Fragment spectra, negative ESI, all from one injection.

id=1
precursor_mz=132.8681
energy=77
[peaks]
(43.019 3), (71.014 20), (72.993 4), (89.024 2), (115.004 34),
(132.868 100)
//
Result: Unknown. tR 824 s.

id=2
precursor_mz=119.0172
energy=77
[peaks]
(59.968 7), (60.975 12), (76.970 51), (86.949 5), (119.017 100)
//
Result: Best ion formula, uncertain: C4H7O2S-. Confidence 0.51. tR 821 s.
Peaks: 60.975 CHOS- loss of C3H6O; 76.970 CHO2S- loss of C3H6; 119.017 precursor

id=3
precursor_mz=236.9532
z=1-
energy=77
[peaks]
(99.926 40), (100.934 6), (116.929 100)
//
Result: Likely inorganic or metal-containing ion. This scan alone may not settle the call. Confidence 0.78. tR 824 s.

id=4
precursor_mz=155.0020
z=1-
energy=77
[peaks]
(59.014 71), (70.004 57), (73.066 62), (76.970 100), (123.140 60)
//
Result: The ion is C3H7O5S-. tR 822 s.

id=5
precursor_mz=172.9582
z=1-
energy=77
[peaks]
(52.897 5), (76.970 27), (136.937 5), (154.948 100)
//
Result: Best ion formula, uncertain: C2H5O5S2-. This scan alone may not settle the call. Confidence 0.89. tR 825 s.
Peaks: 76.970 CHO2S- loss of CH4O3S; 136.937 C2HO3S2- loss of 2 H2O; 154.948 C2H3O4S2- loss of H2O

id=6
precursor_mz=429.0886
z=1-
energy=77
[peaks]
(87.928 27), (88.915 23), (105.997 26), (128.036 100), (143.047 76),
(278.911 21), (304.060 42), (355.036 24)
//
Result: Not annotated. tR 825 s.

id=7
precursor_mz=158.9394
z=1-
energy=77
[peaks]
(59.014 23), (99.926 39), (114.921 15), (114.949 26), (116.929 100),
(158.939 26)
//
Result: Likely inorganic or metal-containing ion. Confidence 0.80. tR 825 s.

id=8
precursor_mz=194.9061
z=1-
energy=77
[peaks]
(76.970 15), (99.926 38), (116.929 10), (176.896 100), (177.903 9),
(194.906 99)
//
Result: Likely inorganic or metal-containing ion. Confidence 0.80. tR 824 s.

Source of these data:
Acquired on: Thermo Orbitrap Exploris 240
Sample: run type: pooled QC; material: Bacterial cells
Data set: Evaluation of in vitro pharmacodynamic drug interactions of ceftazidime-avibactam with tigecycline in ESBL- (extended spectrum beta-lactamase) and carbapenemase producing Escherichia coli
